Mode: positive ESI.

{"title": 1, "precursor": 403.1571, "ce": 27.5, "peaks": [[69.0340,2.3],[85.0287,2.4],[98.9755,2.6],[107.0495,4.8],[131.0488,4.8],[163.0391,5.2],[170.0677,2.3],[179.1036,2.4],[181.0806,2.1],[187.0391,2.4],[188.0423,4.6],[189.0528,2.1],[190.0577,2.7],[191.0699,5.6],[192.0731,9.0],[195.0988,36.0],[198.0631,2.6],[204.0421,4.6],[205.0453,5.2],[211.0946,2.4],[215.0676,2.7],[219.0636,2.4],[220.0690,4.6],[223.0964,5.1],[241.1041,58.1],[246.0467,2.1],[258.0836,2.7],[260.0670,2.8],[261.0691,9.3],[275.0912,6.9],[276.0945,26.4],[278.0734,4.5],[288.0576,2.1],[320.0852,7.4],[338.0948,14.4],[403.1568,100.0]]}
Precursor loses C6H10O5 to 241.1041. Low-mass fragments fit 131.0488 C9H7O+, 107.0495 C7H7O+.

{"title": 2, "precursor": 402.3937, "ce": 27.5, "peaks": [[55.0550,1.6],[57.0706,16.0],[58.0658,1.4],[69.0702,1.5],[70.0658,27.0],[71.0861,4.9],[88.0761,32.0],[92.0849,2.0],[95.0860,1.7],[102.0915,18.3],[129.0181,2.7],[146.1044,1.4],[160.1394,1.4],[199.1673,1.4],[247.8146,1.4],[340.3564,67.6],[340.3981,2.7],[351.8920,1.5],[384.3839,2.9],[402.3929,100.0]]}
Composition C24H52NO3+; not identified further. Class: Organonitrogen compounds. Estimated probability 1.00.
Fragment ions: 402.3929: C24H52NO3+ (precursor); 384.3839: C24H50NO2+ (H2O lost); 102.0915: C5H12NO+; 88.0761: C4H10NO+; 71.0861: C5H11+; 70.0658: C4H8N+; 57.0706: C4H9+

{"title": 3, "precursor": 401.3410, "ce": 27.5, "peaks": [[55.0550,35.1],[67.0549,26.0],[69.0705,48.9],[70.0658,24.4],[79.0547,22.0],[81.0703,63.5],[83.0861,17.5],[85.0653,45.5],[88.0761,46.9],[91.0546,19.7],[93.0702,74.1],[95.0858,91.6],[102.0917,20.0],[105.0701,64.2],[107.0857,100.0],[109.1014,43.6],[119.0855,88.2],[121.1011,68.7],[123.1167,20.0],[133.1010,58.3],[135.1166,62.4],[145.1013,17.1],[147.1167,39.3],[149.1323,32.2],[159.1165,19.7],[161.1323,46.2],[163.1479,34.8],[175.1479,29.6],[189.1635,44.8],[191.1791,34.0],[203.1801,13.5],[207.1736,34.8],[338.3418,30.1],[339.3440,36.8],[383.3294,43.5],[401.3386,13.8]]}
Low-mass fragments fit 163.1479 C12H19+, 161.1323 C12H17+, 159.1165 C12H15+, 149.1323 C11H17+, 147.1167 C11H15+, 145.1013 C11H13+, 135.1166 C10H15+, 133.1010 C10H13+, 123.1167 C9H15+, 121.1011 C9H13+, 119.0855 C9H11+, 109.1014 C8H13+, 107.0857 C8H11+, 105.0701 C8H9+, 102.0917 C5H12NO+, 95.0858 C7H11+, 93.0702 C7H9+, 91.0546 C7H7+, 88.0761 C4H10NO+, 85.0653 C5H9O+, 83.0861 C6H11+, 81.0703 C6H9+, 79.0547 C6H7+.

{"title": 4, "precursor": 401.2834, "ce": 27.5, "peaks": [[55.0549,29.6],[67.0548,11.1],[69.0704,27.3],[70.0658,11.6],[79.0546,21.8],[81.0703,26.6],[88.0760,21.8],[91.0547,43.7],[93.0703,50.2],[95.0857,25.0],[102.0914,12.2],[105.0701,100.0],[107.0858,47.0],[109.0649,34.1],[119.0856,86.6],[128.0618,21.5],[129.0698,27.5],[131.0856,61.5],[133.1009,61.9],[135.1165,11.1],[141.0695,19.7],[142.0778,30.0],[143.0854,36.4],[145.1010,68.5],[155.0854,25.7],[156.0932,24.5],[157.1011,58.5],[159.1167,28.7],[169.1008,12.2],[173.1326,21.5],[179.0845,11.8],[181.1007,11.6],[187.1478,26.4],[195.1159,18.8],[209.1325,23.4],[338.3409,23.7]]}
Low-mass fragments fit 173.1326 C13H17+, 169.1008 C13H13+, 159.1167 C12H15+, 157.1011 C12H13+, 155.0854 C12H11+, 145.1010 C11H13+, 143.0854 C11H11+, 141.0695 C11H9+, 135.1165 C10H15+, 133.1009 C10H13+, 131.0856 C10H11+, 129.0698 C10H9+, 119.0856 C9H11+, 109.0649 C7H9O+, 107.0858 C8H11+, 105.0701 C8H9+, 102.0914 C5H12NO+, 95.0857 C7H11+, 93.0703 C7H9+, 91.0547 C7H7+, 88.0760 C4H10NO+, 81.0703 C6H9+, 79.0546 C6H7+, 69.0704 C5H9+.

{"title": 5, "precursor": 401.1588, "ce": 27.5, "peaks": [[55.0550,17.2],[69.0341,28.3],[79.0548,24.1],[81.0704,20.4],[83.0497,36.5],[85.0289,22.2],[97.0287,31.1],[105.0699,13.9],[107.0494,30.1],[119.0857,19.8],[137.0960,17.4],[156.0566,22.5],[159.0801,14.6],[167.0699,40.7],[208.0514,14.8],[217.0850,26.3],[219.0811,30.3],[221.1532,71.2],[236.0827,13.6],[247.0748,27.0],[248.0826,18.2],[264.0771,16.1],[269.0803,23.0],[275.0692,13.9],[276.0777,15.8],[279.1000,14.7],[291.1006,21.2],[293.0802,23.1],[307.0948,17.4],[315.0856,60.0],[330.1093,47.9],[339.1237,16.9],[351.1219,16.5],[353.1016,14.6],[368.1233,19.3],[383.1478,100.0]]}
C22H25O7+; most likely C22H24O7 as [M+H]+. No structure assigned. Estimated probability 0.79.
Fragment ions: 353.1016: C20H17O6+ (C2H8O lost); 351.1219: C21H19O5+ (CH6O2 lost); 339.1237: C20H19O5+ (C2H6O2 lost); 330.1093: C18H18O6+•; 315.0856: C17H15O6+ (C5H10O lost); 269.0803: C16H13O4+; 248.0826: C17H12O2+•; 236.0827: C16H12O2+•; 221.1532: C14H21O2+; 219.0811: C16H11O+; 208.0514: C14H8O2+•; 167.0699: C9H11O3+; 159.0801: C11H11O+; 156.0566: C11H8O+•; 137.0960: C9H13O+; 119.0857: C9H11+; 107.0494: C7H7O+; 105.0699: C8H9+; 97.0287: C5H5O2+; 85.0289: C4H5O2+; 83.0497: C5H7O+; 81.0704: C6H9+; 79.0548: C6H7+; 69.0341: C4H5O+; 55.0550: C4H7+

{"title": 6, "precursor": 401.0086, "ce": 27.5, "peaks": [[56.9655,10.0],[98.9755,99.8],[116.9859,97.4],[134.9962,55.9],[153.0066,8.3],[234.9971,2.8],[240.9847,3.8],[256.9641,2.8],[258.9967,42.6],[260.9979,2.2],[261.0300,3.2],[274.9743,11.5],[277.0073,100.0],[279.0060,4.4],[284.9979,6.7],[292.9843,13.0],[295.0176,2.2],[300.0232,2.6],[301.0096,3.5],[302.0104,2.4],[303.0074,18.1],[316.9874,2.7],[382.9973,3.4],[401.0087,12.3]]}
Reads as calcium adduct ion (CaC13H15NO9S+). Estimated probability 0.72.

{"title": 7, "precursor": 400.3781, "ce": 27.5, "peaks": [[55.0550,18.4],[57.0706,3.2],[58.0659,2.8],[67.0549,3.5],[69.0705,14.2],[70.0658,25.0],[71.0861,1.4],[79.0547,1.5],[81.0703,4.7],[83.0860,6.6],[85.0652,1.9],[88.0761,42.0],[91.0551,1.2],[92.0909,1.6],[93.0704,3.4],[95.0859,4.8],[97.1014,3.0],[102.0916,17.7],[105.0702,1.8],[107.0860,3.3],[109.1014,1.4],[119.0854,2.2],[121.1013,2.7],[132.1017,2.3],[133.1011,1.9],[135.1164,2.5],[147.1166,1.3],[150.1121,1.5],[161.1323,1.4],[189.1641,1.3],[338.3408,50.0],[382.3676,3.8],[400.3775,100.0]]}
C24H50NO3+; most likely C24H49NO3 as [M+H]+. No structure assigned. Class: Organonitrogen compounds. Estimated probability 0.72.
Fragment ions: 400.3775: C24H50NO3+ (precursor); 382.3676: C24H48NO2+ (H2O lost); 135.1164: C10H15+; 132.1017: C6H14NO2+; 121.1013: C9H13+; 119.0854: C9H11+; 107.0860: C8H11+; 102.0916: C5H12NO+; 97.1014: C7H13+; 95.0859: C7H11+; 93.0704: C7H9+; 88.0761: C4H10NO+; 83.0860: C6H11+; 81.0703: C6H9+; 70.0658: C4H8N+; 69.0705: C5H9+; 67.0549: C5H7+; 58.0659: C3H8N+; 57.0706: C4H9+; 55.0550: C4H7+
Structure candidates, most likely first: CCCCCCCCC=CCCCCCCCCN(CCO)CCOCCO as [M+H]+: 0.34; tris(2-hydroxyethyl)-[(Z)-octadec-9-enyl]azanium, CCCCCCCCC=CCCCCCCCC[N+](CCO)(CCO)CCO as [M]+: 0.04; other: 0.62

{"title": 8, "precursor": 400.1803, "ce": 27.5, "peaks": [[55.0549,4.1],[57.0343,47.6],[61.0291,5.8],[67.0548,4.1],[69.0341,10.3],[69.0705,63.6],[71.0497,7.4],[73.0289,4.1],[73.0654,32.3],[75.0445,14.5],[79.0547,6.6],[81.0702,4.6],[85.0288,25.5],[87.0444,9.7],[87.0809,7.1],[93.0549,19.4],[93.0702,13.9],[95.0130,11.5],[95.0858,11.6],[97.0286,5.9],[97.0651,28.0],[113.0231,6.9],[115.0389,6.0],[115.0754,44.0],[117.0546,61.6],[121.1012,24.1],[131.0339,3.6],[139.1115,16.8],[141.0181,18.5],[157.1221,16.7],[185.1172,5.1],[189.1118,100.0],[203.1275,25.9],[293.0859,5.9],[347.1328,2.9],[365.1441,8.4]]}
Low-mass fragments fit 157.1221 C9H17O2+, 139.1115 C9H15O+, 121.1012 C9H13+, 117.0546 C5H9O3+, 115.0754 C6H11O2+, 115.0389 C5H7O3+, 113.0231 C5H5O3+, 97.0651 C6H9O+, 97.0286 C5H5O2+, 95.0858 C7H11+, 95.0130 C5H3O2+, 93.0702 C7H9+, 93.0549 C3H9O3+, 87.0809 C5H11O+, 87.0444 C4H7O2+, 85.0288 C4H5O2+, 79.0547 C6H7+, 75.0445 C3H7O2+, 73.0654 C4H9O+, 71.0497 C4H7O+.

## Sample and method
Study organism: Crataegus pinnatifida
Acquired on: Q Exactive
Project: Reference metabolome of Crataegus pinnatifida, several tissues, redundant spectra removed
